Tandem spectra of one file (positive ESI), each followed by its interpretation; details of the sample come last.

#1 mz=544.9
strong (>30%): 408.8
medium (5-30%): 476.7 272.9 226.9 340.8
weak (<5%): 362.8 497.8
Likely inorganic or metal-containing ion. Confidence 0.65. Observed at 1.4 min.

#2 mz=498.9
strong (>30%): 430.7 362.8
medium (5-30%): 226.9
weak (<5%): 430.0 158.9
Likely inorganic or metal-containing ion. Confidence 0.65. Observed at 1.4 min.

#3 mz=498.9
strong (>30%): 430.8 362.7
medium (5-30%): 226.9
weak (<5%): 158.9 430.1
Likely inorganic or metal-containing ion. Confidence 0.65. Observed at 1.4 min.

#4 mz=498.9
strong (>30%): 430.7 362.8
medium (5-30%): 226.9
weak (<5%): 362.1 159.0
Likely inorganic or metal-containing ion. Confidence 0.65. Observed at 1.4 min.

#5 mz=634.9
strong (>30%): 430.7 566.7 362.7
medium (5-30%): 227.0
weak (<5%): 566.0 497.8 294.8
Likely inorganic or metal-containing ion. Confidence 0.65. Observed at 1.4 min.

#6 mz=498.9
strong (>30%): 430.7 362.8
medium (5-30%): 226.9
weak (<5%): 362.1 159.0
Likely inorganic or metal-containing ion. Confidence 0.80. Observed at 1.4 min.

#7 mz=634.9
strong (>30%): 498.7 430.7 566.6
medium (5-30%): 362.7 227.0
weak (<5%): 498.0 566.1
Likely inorganic or metal-containing ion. Confidence 0.65. Observed at 1.5 min.

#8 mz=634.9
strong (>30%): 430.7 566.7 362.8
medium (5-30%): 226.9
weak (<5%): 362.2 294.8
Likely inorganic or metal-containing ion. Confidence 0.65. Observed at 1.5 min.

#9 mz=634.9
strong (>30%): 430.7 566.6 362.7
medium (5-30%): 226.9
Likely inorganic or metal-containing ion. Confidence 0.65. Observed at 1.5 min.

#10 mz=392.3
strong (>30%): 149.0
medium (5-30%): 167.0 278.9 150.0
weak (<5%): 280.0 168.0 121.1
Likely siloxane background ion. This scan alone may not settle the call. Confidence 0.93. Observed at 1.8 min.

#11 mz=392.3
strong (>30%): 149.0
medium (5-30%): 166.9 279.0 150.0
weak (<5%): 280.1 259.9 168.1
Likely siloxane background ion. This scan alone may not settle the call. Confidence 0.93. Observed at 1.8 min.

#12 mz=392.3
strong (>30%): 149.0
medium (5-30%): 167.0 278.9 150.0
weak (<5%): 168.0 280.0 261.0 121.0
Likely siloxane background ion. This scan alone may not settle the call. Confidence 0.93. Observed at 1.8 min.

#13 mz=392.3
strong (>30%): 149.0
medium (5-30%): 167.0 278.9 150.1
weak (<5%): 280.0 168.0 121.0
Likely siloxane background ion. This scan alone may not settle the call. Confidence 0.93. Observed at 1.8 min.

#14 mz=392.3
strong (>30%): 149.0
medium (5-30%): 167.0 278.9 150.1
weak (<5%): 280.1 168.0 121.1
Likely siloxane background ion. This scan alone may not settle the call. Confidence 0.93. Observed at 1.9 min.

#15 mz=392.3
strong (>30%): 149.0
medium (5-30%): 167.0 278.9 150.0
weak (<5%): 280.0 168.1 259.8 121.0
Likely siloxane background ion. This scan alone may not settle the call. Confidence 0.93. Observed at 1.9 min.

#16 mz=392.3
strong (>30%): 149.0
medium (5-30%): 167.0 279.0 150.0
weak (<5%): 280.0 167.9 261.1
Likely siloxane background ion. This scan alone may not settle the call. Confidence 0.93. Observed at 1.9 min.

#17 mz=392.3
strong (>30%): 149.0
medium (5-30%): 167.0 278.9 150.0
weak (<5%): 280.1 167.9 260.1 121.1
Likely siloxane background ion. This scan alone may not settle the call. Confidence 0.93. Observed at 2.0 min.

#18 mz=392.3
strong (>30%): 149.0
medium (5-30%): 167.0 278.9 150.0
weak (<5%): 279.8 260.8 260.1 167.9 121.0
Likely siloxane background ion. This scan alone may not settle the call. Confidence 0.93. Observed at 2.0 min.

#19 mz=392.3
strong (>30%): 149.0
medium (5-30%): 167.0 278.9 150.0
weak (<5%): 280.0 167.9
Likely siloxane background ion. This scan alone may not settle the call. Confidence 0.93. Observed at 2.0 min.

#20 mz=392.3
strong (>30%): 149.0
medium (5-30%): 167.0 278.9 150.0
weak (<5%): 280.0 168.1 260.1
Likely siloxane background ion. This scan alone may not settle the call. Confidence 0.93. Observed at 2.0 min.

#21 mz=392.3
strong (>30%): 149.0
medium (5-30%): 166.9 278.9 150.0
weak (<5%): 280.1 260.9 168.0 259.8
Likely siloxane background ion. This scan alone may not settle the call. Confidence 0.93. Observed at 2.1 min.

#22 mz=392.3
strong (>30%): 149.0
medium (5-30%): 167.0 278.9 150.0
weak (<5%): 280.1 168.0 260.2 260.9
Likely siloxane background ion. This scan alone may not settle the call. Confidence 0.93. Observed at 2.1 min.

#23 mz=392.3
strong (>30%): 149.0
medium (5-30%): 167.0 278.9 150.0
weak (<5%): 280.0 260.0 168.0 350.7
Likely siloxane background ion. This scan alone may not settle the call. Confidence 0.93. Observed at 2.1 min.

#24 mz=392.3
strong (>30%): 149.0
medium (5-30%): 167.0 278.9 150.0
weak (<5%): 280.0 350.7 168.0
Likely siloxane background ion. This scan alone may not settle the call. Confidence 0.93. Observed at 2.2 min.

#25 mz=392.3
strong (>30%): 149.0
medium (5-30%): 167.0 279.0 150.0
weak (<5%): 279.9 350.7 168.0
Likely siloxane background ion. This scan alone may not settle the call. Confidence 0.93. Observed at 2.2 min.

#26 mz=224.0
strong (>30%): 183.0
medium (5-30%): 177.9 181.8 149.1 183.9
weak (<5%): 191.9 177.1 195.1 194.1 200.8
Likely inorganic or metal-containing ion. Confidence 0.65. Observed at 2.7 min.

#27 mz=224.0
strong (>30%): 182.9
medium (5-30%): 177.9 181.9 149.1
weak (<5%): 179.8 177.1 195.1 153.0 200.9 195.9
Likely inorganic or metal-containing ion. Confidence 0.65. Observed at 2.8 min.

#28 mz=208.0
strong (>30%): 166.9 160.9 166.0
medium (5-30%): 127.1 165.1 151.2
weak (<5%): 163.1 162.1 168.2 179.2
Likely inorganic or metal-containing ion. This scan alone may not settle the call. Confidence 0.78. Observed at 12.8 min.

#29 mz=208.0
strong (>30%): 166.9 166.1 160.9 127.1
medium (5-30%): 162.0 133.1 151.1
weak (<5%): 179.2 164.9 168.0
Likely inorganic or metal-containing ion. This scan alone may not settle the call. Confidence 0.76. Observed at 12.9 min.

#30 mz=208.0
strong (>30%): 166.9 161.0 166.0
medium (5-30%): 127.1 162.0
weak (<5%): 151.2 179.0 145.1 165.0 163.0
Likely inorganic or metal-containing ion. This scan alone may not settle the call. Confidence 0.78. Observed at 12.9 min.

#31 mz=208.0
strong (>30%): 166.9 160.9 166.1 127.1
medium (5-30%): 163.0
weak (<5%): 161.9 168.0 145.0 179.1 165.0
Likely inorganic or metal-containing ion. This scan alone may not settle the call. Confidence 0.70. Observed at 13.0 min.

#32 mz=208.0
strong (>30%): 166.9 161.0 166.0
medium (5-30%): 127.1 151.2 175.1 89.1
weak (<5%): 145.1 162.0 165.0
Likely inorganic or metal-containing ion. This scan alone may not settle the call. Confidence 0.76. Observed at 13.0 min.

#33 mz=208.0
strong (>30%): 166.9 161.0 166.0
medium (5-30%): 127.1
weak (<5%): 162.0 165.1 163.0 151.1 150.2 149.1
Likely inorganic or metal-containing ion. This scan alone may not settle the call. Confidence 0.78. Observed at 13.1 min.

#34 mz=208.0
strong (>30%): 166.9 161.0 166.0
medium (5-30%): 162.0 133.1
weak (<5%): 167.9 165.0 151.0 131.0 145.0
Likely inorganic or metal-containing ion. This scan alone may not settle the call. Confidence 0.78. Observed at 13.1 min.

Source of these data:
Species: Thalassiosira pseudonana
MS platform: Thermo Scientific LTQ FT Ultra
Run details: extract: 90:10 water:acetonitrile; method: reverse phase LC, LTQ FT Ultra, ESI positive
Project: MetaboLights MTBLS144 - GNPS Dissolved organic matter produced by Thalassiosira pseudonana
Tags: Thalassiosira pseudonana
MassIVE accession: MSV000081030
